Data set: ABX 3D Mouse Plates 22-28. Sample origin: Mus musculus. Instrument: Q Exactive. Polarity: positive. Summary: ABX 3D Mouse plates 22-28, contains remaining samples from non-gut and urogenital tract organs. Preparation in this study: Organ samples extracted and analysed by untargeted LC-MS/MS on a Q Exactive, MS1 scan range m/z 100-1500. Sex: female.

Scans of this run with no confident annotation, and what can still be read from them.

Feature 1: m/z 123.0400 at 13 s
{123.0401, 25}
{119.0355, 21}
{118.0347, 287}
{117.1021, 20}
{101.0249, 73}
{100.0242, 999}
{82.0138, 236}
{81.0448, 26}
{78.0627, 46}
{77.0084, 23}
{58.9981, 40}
Reads as magnesium adduct ion (MgC4H7N2O+).

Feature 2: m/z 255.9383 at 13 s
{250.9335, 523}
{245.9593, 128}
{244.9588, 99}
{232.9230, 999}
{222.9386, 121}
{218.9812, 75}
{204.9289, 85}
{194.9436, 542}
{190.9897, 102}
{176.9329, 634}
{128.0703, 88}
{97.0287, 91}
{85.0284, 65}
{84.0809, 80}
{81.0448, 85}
Likely inorganic or metal-containing ion.

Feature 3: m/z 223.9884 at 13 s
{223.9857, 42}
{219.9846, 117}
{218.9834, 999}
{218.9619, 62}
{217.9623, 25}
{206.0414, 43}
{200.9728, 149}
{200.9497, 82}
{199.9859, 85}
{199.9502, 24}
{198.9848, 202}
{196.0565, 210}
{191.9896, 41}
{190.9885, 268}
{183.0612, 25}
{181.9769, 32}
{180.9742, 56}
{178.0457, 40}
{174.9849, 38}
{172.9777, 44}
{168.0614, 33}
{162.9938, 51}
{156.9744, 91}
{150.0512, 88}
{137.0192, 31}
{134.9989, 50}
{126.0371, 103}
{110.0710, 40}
Likely inorganic or metal-containing ion. A better scan would help confirm this.

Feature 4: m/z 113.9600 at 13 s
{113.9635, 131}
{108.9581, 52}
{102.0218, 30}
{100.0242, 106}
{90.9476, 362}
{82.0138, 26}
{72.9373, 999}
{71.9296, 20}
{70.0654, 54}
Likely inorganic or metal-containing ion.

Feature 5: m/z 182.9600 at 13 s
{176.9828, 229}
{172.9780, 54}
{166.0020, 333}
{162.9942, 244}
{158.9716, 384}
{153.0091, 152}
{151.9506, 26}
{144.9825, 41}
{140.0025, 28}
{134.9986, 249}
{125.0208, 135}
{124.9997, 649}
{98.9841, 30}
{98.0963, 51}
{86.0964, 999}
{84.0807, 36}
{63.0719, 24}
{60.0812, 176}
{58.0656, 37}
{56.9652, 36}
Likely inorganic or metal-containing ion. A better scan would help confirm this.

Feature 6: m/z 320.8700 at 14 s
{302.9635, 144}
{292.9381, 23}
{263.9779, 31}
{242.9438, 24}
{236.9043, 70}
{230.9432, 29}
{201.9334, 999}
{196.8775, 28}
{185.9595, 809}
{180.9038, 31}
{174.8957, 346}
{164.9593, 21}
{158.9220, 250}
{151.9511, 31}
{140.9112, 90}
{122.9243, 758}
Likely inorganic or metal-containing ion.

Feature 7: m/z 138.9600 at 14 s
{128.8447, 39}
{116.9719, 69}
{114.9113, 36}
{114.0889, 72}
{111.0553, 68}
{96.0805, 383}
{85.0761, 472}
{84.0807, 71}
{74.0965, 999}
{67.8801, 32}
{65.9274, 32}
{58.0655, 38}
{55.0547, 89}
No formula scored well. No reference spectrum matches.

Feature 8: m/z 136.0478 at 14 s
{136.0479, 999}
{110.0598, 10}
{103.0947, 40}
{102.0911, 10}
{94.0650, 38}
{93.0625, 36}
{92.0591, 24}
Neutral losses: CO2 to 92.0591. No formula scored well. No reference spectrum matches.

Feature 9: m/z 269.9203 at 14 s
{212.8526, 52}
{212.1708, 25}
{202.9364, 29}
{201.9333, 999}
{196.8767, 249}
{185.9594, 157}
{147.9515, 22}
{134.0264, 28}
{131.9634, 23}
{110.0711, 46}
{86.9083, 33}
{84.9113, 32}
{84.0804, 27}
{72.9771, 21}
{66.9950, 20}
Likely inorganic or metal-containing ion.

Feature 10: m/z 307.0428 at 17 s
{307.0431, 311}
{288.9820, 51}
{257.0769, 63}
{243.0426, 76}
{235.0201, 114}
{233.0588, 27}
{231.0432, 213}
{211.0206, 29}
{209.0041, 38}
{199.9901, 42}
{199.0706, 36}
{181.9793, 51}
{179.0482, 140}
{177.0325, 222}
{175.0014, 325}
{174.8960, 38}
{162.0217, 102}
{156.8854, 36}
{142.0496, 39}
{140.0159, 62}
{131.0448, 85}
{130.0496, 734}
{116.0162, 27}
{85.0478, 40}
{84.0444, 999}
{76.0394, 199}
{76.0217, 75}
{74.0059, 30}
Neutral losses: C5H8O4 to 175.0014. By mass alone: 130.0496 C5H8NO3+, 84.0444 C4H6NO+, 76.0394 C2H6NO2+. Tentative formulas, best first: C8H12N4O7P+ 0.28. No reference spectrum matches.

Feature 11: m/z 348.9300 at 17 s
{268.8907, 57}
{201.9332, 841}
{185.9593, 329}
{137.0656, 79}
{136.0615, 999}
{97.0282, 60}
Likely inorganic or metal-containing ion.

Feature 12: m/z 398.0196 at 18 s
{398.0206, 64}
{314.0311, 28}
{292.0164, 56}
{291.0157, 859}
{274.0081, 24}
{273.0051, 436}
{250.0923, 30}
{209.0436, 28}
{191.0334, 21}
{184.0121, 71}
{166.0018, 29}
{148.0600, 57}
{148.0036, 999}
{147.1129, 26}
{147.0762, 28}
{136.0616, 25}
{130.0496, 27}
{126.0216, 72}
Tentative formulas, best first: C15H13ClN3O6S+ 0.11. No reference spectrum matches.

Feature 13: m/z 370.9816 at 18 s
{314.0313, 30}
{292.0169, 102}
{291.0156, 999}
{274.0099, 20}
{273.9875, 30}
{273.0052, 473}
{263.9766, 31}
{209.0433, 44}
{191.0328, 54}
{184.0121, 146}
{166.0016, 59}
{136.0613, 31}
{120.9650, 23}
Likely inorganic or metal-containing ion. A better scan would help confirm this.

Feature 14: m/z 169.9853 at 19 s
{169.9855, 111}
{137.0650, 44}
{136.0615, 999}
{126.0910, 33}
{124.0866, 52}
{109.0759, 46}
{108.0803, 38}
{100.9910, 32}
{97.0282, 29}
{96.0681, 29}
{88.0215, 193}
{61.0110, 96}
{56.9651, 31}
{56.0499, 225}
No formula scored well. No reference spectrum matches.

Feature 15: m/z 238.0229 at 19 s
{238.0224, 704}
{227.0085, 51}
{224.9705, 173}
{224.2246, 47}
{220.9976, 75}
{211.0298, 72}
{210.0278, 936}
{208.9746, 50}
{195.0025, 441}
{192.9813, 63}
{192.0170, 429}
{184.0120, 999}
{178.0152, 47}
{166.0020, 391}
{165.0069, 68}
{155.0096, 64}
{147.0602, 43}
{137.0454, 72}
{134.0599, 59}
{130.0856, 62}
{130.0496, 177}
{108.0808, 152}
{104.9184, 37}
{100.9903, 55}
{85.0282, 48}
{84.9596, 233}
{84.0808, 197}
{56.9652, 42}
Likely metal adduct ion.

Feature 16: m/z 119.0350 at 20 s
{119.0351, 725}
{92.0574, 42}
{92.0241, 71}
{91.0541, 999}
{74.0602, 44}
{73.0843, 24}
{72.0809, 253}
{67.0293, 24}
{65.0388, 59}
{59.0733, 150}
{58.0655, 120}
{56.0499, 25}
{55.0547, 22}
Composition C5H3N4+; not identified further. This ion alone may not settle the call.

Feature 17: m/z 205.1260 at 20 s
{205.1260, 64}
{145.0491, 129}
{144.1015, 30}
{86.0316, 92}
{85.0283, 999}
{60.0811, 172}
Composition C9H18NO4+; not identified further. Class: Carboxylic acids and derivatives. The selected precursor is its M+1 isotope peak.

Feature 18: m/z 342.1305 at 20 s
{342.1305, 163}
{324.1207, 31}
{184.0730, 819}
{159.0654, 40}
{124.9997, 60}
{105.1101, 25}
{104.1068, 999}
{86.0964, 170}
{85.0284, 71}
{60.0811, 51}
Likely formula C12H24NO8P ([M+H]+, ion C12H25NO8P+). Class: Glycerophospholipids.
Chance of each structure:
CC(=O)OCC(COP(=O)([O-])OCC[N+](C)(C)C)OC(C)=O as [M+H]+, p=0.48
CC(=O)OC(C)C(=O)OCCOP(=O)(O)OCC[N+](C)(C)C as [M+H]+, p=0.06
something else, p=0.46
Peak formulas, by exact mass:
m/z 60.0811 C3H10N+
m/z 85.0284 C4H5O2+
m/z 86.0964 C5H12N+
m/z 104.1068 C5H14NO+
m/z 124.9997 C2H6O4P+
m/z 184.0730 C5H15NO4P+
m/z 342.1305 precursor

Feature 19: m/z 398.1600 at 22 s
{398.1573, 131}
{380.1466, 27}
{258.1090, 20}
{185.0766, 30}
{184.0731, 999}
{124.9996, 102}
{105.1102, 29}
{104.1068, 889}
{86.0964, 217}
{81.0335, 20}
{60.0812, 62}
By mass alone: 104.1068 C5H14NO+, 86.0964 C5H12N+, 60.0812 C3H10N+. No formula scored well. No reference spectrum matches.
